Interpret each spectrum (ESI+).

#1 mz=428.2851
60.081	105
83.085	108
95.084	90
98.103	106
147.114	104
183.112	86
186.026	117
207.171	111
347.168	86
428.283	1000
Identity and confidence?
Low-mass fragments fit 83.085 C6H11+, 60.081 C3H10N+. Formula: undetermined. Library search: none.

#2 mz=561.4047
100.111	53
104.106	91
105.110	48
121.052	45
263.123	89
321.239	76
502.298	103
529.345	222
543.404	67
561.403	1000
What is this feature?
Low-mass fragments fit 104.106 C5H14NO+, 100.111 C6H14N+. Often a marker: 104.106 (choline); isomers are possible. Formula: undetermined. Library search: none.

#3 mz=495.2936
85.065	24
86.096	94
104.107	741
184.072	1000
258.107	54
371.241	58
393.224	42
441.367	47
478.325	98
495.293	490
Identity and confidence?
Low-mass fragments fit 104.107 C5H14NO+, 86.096 C5H12N+. Often a marker: 104.107 (choline); isomers are possible. Formula: undetermined. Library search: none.

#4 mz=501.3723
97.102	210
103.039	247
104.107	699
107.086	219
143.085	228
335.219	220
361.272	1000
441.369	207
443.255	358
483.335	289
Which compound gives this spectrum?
Low-mass fragments fit 143.085 C11H11+, 107.086 C8H11+, 104.107 C5H14NO+, 103.039 C4H7O3+, 97.102 C7H13+. Often a marker: 104.107 (choline); isomers are possible. Formula: undetermined. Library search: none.

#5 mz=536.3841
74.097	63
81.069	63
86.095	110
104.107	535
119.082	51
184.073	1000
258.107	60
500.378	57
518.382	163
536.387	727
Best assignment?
Low-mass fragments fit 104.107 C5H14NO+, 86.095 C5H12N+, 74.097 C4H12N+. Often a marker: 104.107 (choline); isomers are possible. Formula: undetermined. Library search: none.

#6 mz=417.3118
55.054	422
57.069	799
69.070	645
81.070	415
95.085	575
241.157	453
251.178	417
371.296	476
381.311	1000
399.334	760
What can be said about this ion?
Low-mass fragments fit 95.085 C7H11+, 81.070 C6H9+, 69.070 C5H9+, 57.069 C4H9+, 55.054 C4H7+. Formula: undetermined. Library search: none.

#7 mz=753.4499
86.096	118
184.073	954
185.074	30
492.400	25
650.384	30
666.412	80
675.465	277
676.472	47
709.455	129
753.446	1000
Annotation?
Mass differences fit CO2 to 709.455. Low-mass fragments fit 86.096 C5H12N+. Formula: undetermined. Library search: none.

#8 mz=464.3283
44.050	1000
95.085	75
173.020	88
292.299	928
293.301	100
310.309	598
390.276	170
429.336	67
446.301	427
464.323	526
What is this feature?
Low-mass fragments fit 95.085 C7H11+, 44.050 C2H6N+. Formula: undetermined. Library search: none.

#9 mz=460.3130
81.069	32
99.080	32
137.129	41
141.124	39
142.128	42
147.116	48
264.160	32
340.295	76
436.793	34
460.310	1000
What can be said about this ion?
Low-mass fragments fit 147.116 C11H15+. Formula: undetermined. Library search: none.

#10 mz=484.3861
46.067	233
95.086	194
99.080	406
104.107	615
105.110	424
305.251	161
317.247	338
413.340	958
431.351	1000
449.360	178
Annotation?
Tentative composition C24H54NO8+. The call may need more than this one scan. Some main peaks are unassigned, so the spectrum may be mixed.

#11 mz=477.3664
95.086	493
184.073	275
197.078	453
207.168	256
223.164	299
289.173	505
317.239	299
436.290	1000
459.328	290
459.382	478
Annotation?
Low-mass fragments fit 95.086 C7H11+. Formula: undetermined. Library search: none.

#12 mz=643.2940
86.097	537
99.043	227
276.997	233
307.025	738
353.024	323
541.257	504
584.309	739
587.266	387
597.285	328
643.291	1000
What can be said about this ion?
Mass differences fit CH2O2 to 597.285. Low-mass fragments fit 86.097 C5H12N+. Formula: undetermined. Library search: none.

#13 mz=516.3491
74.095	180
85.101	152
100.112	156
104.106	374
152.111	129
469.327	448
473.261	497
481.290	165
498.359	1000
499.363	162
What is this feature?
Low-mass fragments fit 104.106 C5H14NO+, 100.112 C6H14N+, 85.101 C6H13+, 74.095 C4H12N+. Often a marker: 104.106 (choline); isomers are possible. Formula: undetermined. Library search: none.

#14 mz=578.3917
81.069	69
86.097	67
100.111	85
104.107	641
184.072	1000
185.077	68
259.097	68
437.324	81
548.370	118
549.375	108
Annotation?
Low-mass fragments fit 104.107 C5H14NO+, 86.097 C5H12N+. Often a marker: 104.107 (choline); isomers are possible. Formula: undetermined. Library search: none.

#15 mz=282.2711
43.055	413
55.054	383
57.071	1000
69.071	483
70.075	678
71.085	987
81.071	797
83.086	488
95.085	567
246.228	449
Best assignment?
Low-mass fragments fit 71.085 C5H11+, 57.071 C4H9+, 55.054 C4H7+, 43.055 C3H7+. Formula: undetermined. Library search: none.

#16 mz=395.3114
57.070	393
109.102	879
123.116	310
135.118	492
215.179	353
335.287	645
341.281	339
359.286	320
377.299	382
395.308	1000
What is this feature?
Mass differences fit H2O to 377.299, 3 H2O to 341.281. Low-mass fragments fit 109.102 C8H13+, 57.070 C4H9+. Formula: undetermined. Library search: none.

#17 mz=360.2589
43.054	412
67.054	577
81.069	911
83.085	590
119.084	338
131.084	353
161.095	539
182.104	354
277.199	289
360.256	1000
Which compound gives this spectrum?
Low-mass fragments fit 83.085 C6H11+, 67.054 C5H7+, 43.054 C3H7+. Ranked ion formulas (unconfirmed): C19H38NO3S+ (score 0.09, explains 47%). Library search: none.

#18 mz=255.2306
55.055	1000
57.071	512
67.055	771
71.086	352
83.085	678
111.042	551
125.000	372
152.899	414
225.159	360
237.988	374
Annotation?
Tentative composition C16H31O2+. Some main peaks are unassigned, so the spectrum may be mixed.

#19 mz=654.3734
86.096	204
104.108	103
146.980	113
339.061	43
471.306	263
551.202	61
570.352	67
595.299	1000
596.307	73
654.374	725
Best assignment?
Mass differences fit C3H9N to 595.299. Low-mass fragments fit 104.108 C5H14NO+, 86.096 C5H12N+. Formula: undetermined. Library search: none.

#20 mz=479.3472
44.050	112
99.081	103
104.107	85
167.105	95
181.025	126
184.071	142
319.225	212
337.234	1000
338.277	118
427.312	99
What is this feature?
Low-mass fragments fit 104.107 C5H14NO+, 44.050 C2H6N+. Formula: undetermined. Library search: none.

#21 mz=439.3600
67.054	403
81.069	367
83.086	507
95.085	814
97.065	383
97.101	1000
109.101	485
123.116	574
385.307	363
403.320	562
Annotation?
Low-mass fragments fit 109.101 C8H13+, 97.101 C7H13+, 97.065 C6H9O+, 95.085 C7H11+, 83.086 C6H11+, 67.054 C5H7+. Formula: undetermined. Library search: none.

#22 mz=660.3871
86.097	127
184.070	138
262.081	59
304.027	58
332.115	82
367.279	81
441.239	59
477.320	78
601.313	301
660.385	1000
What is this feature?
Mass differences fit C3H9N to 601.313. Low-mass fragments fit 86.097 C5H12N+. Often a marker: 86.097 (leucine or isoleucine immonium); isomers are possible. Formula: undetermined. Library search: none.

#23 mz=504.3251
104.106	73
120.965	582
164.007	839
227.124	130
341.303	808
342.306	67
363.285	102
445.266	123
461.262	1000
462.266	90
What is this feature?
Low-mass fragments fit 104.106 C5H14NO+. Formula: undetermined. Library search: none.

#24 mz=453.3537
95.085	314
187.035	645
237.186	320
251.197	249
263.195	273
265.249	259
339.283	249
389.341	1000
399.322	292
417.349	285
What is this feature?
Mass differences fit 3 H2O to 399.322. Low-mass fragments fit 95.085 C7H11+. Formula: undetermined. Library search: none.

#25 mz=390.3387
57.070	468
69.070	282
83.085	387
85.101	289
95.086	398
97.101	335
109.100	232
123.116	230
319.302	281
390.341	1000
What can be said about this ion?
Ranked ion formulas (unconfirmed): C25H44NO2+ (score 0.86, explains 56%). Top candidate: [M+H]+ of C25H43NO2. Under C25H44NO2+: main product ions: 123.116 C9H15+, 109.100 C8H13+, 97.101 C7H13+, 95.086 C7H11+, 85.101 C6H13+, 83.085 C6H11+, 69.070 C5H9+, 57.070 C4H9+. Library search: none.

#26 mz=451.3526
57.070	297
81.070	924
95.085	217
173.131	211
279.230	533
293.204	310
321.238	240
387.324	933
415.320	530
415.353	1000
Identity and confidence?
Low-mass fragments fit 81.070 C6H9+, 57.070 C4H9+. Ranked ion formulas (unconfirmed): C26H47N2O4+ (score 0.46, explains 76%). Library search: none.

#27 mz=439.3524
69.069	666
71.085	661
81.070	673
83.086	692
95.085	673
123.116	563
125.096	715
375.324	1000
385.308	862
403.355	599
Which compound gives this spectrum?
Ranked ion formulas (unconfirmed): C25H47N2O4+ (score 0.59, explains 83%). Top candidate: [M+H]+ of C25H46N2O4. Under C25H47N2O4+: peaks explained: 385.308 C21H41N2O4+, 125.096 C8H13O+, 123.116 C9H15+, 95.085 C7H11+, 83.086 C6H11+, 81.070 C6H9+, 71.085 C5H11+, 69.069 C5H9+. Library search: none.

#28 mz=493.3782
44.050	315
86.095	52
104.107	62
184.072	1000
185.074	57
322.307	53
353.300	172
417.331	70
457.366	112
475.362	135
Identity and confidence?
Low-mass fragments fit 104.107 C5H14NO+, 86.095 C5H12N+, 44.050 C2H6N+. Formula: undetermined. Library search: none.

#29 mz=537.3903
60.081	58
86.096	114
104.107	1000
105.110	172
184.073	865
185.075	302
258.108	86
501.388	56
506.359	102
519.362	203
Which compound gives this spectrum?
Low-mass fragments fit 104.107 C5H14NO+, 86.096 C5H12N+, 60.081 C3H10N+. Often a marker: 104.107 (choline); isomers are possible. Formula: undetermined. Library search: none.

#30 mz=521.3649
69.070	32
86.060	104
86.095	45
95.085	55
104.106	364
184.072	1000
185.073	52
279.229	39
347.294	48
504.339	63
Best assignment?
Low-mass fragments fit 104.106 C5H14NO+, 95.085 C7H11+, 86.060 C4H8NO+. Often a marker: 104.106 (choline); isomers are possible. Formula: undetermined. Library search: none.

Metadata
Species: Homo sapiens
MS platform: 6545 Q-TOF LC/MS
Dataset: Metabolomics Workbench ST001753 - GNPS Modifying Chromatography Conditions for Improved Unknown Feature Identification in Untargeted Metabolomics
